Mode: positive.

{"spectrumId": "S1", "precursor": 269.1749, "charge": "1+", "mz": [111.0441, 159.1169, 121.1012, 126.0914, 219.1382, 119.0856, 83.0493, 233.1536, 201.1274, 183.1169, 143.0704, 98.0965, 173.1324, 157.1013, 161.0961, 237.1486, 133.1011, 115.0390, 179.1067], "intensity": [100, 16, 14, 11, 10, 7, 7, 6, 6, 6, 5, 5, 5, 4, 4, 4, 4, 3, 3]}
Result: C15H25O4+; most likely C15H24O4 as [M+H]+. No structure assigned. (p = 0.75). It comes off at 8.8 min.
Peaks: m/z 83.0493 C5H7O+; m/z 111.0441 C6H7O2+; m/z 119.0856 C9H11+; m/z 121.1012 C9H13+; m/z 143.0704 C7H11O3+; m/z 157.1013 C12H13+; m/z 159.1169 C12H15+; m/z 173.1324 C13H17+; m/z 183.1169 C14H15+; m/z 201.1274 C14H17O+; m/z 219.1382 C14H19O2+; m/z 233.1536 C15H21O2+

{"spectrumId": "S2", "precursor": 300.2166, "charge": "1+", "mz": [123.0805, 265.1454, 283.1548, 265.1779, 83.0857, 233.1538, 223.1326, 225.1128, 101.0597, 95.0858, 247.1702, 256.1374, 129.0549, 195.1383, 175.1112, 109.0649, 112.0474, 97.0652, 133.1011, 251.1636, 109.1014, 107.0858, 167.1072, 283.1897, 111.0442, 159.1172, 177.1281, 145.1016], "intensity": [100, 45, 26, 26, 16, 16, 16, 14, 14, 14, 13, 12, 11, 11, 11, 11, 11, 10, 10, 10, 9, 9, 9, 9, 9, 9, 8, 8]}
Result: Best ion formula, uncertain: C16H30NO4+. This scan alone may not settle the call. (p = 0.79). It comes off at 8.6 min.
Peaks: m/z 83.0857 C6H11+; m/z 95.0858 C7H11+; m/z 97.0652 C6H9O+; m/z 101.0597 C5H9O2+; m/z 107.0858 C8H11+; m/z 109.0649 C7H9O+; m/z 109.1014 C8H13+; m/z 111.0442 C6H7O2+; m/z 123.0805 C8H11O+; m/z 129.0549 C6H9O3+; m/z 133.1011 C10H13+; m/z 145.1016 C11H13+; m/z 159.1172 C12H15+; m/z 167.1072 C10H15O2+; m/z 195.1383 C12H19O2+; m/z 223.1326 C13H19O3+; m/z 233.1538 C15H21O2+; m/z 247.1702 C16H23O2+; m/z 251.1636 C15H23O3+; m/z 283.1897 C16H27O4+

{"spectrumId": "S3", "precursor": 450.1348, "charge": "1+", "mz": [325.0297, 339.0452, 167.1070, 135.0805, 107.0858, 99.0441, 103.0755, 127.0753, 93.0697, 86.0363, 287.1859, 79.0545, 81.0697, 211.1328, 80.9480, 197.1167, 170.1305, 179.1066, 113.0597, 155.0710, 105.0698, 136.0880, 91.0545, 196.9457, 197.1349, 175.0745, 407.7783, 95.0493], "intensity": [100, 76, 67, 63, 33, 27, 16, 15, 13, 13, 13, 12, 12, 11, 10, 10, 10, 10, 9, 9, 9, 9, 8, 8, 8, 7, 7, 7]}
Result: Fragments with one fitting formula: 167.1070 C10H15O2+, 135.0805 C9H11O+, 127.0753 C7H11O2+, 113.0597 C6H9O2+, 107.0858 C8H11+, 105.0698 C8H9+, 103.0755 C5H11O2+, 99.0441 C5H7O2+, 95.0493 C6H7O+, 93.0697 C7H9+, 91.0545 C7H7+, 81.0697 C6H9+, 79.0545 C6H7+. Formula: undetermined. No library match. It comes off at 8.7 min.

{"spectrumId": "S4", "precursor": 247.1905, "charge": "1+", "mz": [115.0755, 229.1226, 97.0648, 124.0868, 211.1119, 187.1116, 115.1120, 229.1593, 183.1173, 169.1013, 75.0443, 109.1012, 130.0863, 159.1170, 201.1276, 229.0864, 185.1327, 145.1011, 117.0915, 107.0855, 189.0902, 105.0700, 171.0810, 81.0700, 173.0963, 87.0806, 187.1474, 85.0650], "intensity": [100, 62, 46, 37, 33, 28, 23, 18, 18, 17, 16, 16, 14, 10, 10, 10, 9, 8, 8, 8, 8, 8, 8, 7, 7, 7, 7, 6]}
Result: The ion is C13H27O4+. Another ion of the same compound would help confirm this. It comes off at 8.7 min.

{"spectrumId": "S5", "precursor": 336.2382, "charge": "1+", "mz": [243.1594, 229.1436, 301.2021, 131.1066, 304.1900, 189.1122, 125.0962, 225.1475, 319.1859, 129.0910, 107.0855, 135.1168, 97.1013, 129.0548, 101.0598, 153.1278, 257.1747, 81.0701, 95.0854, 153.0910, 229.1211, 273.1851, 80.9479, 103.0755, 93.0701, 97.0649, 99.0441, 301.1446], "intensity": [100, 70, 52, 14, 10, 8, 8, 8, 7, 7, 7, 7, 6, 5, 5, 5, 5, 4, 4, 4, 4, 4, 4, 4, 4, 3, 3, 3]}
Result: C16H34NO6+; most likely C16H30O6 as [M+NH4]+. No structure assigned. (p = 0.89). It comes off at 8.8 min.
Peaks: m/z 81.0701 C6H9+; m/z 95.0854 C7H11+; m/z 97.1013 C7H13+; m/z 101.0598 C5H9O2+; m/z 107.0855 C8H11+; m/z 125.0962 C8H13O+; m/z 129.0548 C6H9O3+; m/z 129.0910 C7H13O2+; m/z 131.1066 C7H15O2+; m/z 135.1168 C10H15+; m/z 153.0910 C9H13O2+; m/z 153.1278 C10H17O+; m/z 189.1122 C9H17O4+; m/z 243.1594 C13H23O4+; m/z 257.1747 C14H25O4+; m/z 301.2021 C16H29O5+

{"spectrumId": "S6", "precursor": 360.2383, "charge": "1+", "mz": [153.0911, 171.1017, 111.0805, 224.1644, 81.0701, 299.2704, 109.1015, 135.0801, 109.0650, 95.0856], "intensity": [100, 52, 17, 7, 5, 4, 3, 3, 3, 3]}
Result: C18H34NO6+; most likely C18H30O6 as [M+NH4]+. No structure assigned. (p = 0.75). It comes off at 8.4 min.
Peaks: m/z 81.0701 C6H9+; m/z 111.0805 C7H11O+; m/z 153.0911 C9H13O2+; m/z 171.1017 C9H15O3+; m/z 224.1644 C13H22NO2+

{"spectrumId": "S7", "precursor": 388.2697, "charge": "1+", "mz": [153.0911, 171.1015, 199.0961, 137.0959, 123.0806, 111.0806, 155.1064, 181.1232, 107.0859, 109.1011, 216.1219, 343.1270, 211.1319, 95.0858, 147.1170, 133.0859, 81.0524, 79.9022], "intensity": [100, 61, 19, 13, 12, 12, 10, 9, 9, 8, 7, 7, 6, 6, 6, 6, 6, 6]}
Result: C20H38NO6+; most likely C20H34O6 as [M+NH4]+. No structure assigned. (p = 0.86). It comes off at 8.4 min.
Peaks: m/z 95.0858 C7H11+; m/z 107.0859 C8H11+; m/z 109.1011 C8H13+; m/z 111.0806 C7H11O+; m/z 123.0806 C8H11O+; m/z 133.0859 C6H13O3+; m/z 137.0959 C9H13O+; m/z 147.1170 C11H15+; m/z 153.0911 C9H13O2+; m/z 155.1064 C9H15O2+; m/z 171.1015 C9H15O3+; m/z 181.1232 C11H17O2+; m/z 199.0961 C10H15O4+

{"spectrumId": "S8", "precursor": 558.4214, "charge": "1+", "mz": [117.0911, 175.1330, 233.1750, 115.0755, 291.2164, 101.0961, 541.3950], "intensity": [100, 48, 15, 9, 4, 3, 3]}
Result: Tentatively PPG (9), CC(O)COC(C)COC(C)COC(C)COC(C)COC(C)COC(C)COC(C)COC(C)CO (C27H56O10, [M+NH4]+). (p = 0.67). It comes off at 8.5 min.
Ranked candidates for C27H56O10 [M+NH4]+: PPG (9), CC(O)COC(C)COC(C)COC(C)COC(C)COC(C)COC(C)COC(C)COC(C)CO (0.67); not listed (0.33)
Peaks: m/z 115.0755 C6H11O2+; m/z 117.0911 C6H13O2+; m/z 175.1330 C9H19O3+; m/z 233.1750 C12H25O4+

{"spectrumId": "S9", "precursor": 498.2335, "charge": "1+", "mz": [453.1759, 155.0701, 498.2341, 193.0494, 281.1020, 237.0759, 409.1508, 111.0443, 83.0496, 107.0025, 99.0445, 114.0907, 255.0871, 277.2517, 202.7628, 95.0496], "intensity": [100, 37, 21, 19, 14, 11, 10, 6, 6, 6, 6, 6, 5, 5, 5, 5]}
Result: Best ion formula, uncertain: C24H36NO10+. The call may need more than this one scan. (p = 0.64). It comes off at 8.6 min.
Peaks: m/z 83.0496 C5H7O+; m/z 95.0496 C6H7O+; m/z 99.0445 C5H7O2+; m/z 111.0443 C6H7O2+; m/z 155.0701 C8H11O3+; m/z 193.0494 C10H9O4+; m/z 237.0759 C12H13O5+; m/z 255.0871 C12H15O6+; m/z 281.1020 C14H17O6+; m/z 409.1508 C20H25O9+; m/z 453.1759 C22H29O10+; m/z 498.2341 precursor

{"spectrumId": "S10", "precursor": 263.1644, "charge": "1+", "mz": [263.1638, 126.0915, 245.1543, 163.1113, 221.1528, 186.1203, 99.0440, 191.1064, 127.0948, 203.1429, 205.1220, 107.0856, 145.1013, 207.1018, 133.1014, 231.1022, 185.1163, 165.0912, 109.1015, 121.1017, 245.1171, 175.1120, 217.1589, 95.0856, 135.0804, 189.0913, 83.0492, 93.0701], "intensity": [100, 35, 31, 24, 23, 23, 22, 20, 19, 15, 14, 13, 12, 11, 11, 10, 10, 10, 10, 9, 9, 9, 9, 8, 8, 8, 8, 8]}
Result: The ion is C16H23O3+. (p = 1.00). It comes off at 8.6 min.
Peaks: m/z 83.0492 C5H7O+; m/z 93.0701 C7H9+; m/z 95.0856 C7H11+; m/z 99.0440 C5H7O2+; m/z 107.0856 C8H11+; m/z 109.1015 C8H13+; m/z 121.1017 C9H13+; m/z 133.1014 C10H13+; m/z 135.0804 C9H11O+; m/z 145.1013 C11H13+; m/z 163.1113 C11H15O+; m/z 165.0912 C10H13O2+; m/z 175.1120 C12H15O+; m/z 185.1163 C10H17O3+; m/z 189.0913 C12H13O2+; m/z 191.1064 C12H15O2+; m/z 203.1429 C14H19O+; m/z 205.1220 C13H17O2+; m/z 207.1018 C12H15O3+; m/z 217.1589 C15H21O+; m/z 221.1528 C14H21O2+; m/z 245.1543 C16H21O2+; m/z 263.1638 precursor

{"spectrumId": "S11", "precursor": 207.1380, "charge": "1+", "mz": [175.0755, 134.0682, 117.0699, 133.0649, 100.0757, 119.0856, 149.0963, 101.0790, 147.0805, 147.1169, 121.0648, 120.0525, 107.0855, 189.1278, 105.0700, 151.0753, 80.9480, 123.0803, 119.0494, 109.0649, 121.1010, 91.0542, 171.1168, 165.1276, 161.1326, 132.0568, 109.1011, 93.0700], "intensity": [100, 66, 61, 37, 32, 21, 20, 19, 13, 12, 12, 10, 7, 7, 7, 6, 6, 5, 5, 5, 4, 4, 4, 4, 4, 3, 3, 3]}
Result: C13H19O2+; most likely C13H18O2 as [M+H]+. No structure assigned. It comes off at 8.6 min.

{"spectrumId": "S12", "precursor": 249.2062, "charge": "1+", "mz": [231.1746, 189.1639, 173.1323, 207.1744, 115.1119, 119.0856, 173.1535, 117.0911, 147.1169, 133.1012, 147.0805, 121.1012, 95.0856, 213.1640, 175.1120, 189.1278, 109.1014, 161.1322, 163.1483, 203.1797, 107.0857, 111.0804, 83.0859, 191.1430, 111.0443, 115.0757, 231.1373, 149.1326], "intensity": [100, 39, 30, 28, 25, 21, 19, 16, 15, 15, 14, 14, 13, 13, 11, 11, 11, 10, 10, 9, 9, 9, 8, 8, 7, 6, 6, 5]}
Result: Best ion formula, uncertain: C13H29O4+. This scan alone may not settle the call. Much of the strong signal is not assigned to this ion. It comes off at 8.4 min.

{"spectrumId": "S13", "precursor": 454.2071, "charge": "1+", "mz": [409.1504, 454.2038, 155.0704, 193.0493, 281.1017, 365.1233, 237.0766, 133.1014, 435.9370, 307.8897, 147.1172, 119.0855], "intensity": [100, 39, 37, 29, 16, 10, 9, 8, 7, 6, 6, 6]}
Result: Neutral losses: C2H7N to 409.1504. Candidate ion formulas, none certain: C22H32NO9+ (88% of fragment height). If C22H32NO9+: peaks explained: 409.1504 C20H25O9+, 365.1233 C18H21O8+, 281.1017 C14H17O6+, 237.0766 C12H13O5+, 193.0493 C10H9O4+, 155.0704 C8H11O3+, 147.1172 C11H15+, 133.1014 C10H13+, 119.0855 C9H11+. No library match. It comes off at 8.8 min.

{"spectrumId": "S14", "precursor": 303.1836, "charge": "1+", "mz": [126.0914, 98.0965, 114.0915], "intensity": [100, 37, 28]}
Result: Fragments with one fitting formula: 126.0914 C7H12NO+, 114.0915 C6H12NO+, 98.0965 C6H12N+. Formula: undetermined. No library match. It comes off at 8.4 min.

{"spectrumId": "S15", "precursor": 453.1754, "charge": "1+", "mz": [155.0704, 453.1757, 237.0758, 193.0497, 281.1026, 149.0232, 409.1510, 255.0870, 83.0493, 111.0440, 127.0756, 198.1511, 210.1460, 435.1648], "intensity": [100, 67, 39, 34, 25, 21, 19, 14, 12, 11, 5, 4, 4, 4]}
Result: Best ion formula, uncertain: C22H29O10+. Likely class: Carboxylic acids and derivatives. (p = 0.81). It comes off at 8.7 min.
Peaks: m/z 83.0493 C5H7O+; m/z 111.0440 C6H7O2+; m/z 127.0756 C7H11O2+; m/z 149.0232 C8H5O3+; m/z 155.0704 C8H11O3+; m/z 193.0497 C10H9O4+; m/z 237.0758 C12H13O5+; m/z 255.0870 C12H15O6+; m/z 281.1026 C14H17O6+; m/z 409.1510 C20H25O9+; m/z 435.1648 C22H27O9+; m/z 453.1757 precursor

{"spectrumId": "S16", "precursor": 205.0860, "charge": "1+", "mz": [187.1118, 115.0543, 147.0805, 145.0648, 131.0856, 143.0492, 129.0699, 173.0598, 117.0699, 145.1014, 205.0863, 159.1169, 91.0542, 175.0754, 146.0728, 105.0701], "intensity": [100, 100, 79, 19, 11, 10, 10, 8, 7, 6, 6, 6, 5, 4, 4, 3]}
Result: The ion is C12H13O3+. (p = 1.00). It comes off at 8.7 min.
Peaks: m/z 91.0542 C7H7+; m/z 115.0543 C9H7+; m/z 117.0699 C9H9+; m/z 129.0699 C10H9+; m/z 131.0856 C10H11+; m/z 143.0492 C10H7O+; m/z 145.0648 C10H9O+; m/z 147.0805 C10H11O+; m/z 173.0598 C11H9O2+; m/z 175.0754 C11H11O2+; m/z 205.0863 precursor

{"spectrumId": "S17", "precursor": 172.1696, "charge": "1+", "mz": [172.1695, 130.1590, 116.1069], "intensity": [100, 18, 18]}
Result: C10H22NO+; most likely C10H21NO as [M+H]+. No structure assigned. Likely class: Carboxylic acids and derivatives. (p = 0.99). It comes off at 8.5 min.
Ranked candidates for C10H21NO [M+H]+: N,N-Dibutylacetamide, CCCCN(CCCC)C(C)=O (0.39); not listed (0.61)
Peaks: m/z 116.1069 C6H14NO+; m/z 130.1590 C8H20N+; m/z 172.1695 precursor

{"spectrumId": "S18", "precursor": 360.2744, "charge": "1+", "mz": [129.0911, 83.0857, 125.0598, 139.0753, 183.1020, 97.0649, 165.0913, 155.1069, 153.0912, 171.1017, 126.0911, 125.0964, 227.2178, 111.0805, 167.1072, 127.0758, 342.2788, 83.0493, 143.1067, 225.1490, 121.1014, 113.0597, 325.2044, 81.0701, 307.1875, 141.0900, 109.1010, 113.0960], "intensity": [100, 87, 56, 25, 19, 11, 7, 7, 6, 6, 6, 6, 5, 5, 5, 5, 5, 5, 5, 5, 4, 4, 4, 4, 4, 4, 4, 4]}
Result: Best ion formula, uncertain: C19H38NO5+. (p = 0.63). It comes off at 8.8 min.
Peaks: m/z 83.0493 C5H7O+; m/z 83.0857 C6H11+; m/z 97.0649 C6H9O+; m/z 111.0805 C7H11O+; m/z 113.0597 C6H9O2+; m/z 121.1014 C9H13+; m/z 125.0598 C7H9O2+; m/z 125.0964 C8H13O+; m/z 126.0911 C7H12NO+; m/z 127.0758 C7H11O2+; m/z 129.0911 C7H13O2+; m/z 139.0753 C8H11O2+; m/z 143.1067 C8H15O2+; m/z 153.0912 C9H13O2+; m/z 155.1069 C9H15O2+; m/z 165.0913 C10H13O2+; m/z 167.1072 C10H15O2+; m/z 171.1017 C9H15O3+; m/z 183.1020 C10H15O3+

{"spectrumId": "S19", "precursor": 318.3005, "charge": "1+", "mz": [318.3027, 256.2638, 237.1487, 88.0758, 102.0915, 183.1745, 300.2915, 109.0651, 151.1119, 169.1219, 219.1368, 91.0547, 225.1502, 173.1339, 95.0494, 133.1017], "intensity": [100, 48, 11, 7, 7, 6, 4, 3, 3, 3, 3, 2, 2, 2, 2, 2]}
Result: Candidate ion formulas, none certain: C18H40NO3+ (64% of fragment height). The first would be C18H39NO3 as [M+H]+. If C18H40NO3+: fragments: 256.2638 C16H34NO+, 169.1219 C10H17O2+, 151.1119 C10H15O+, 109.0651 C7H9O+, 102.0915 C5H12NO+, 91.0547 C7H7+, 88.0758 C4H10NO+. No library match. It comes off at 8.6 min.

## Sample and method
Source given for the study: environmental samples
Mass spectrometer: Q Exactive
Setting: coral reef
Material: reef water dissolved organic matter
Dataset: Moorea2021 Diel PearlJam Recharge
Tags: Coral reefs, DOM
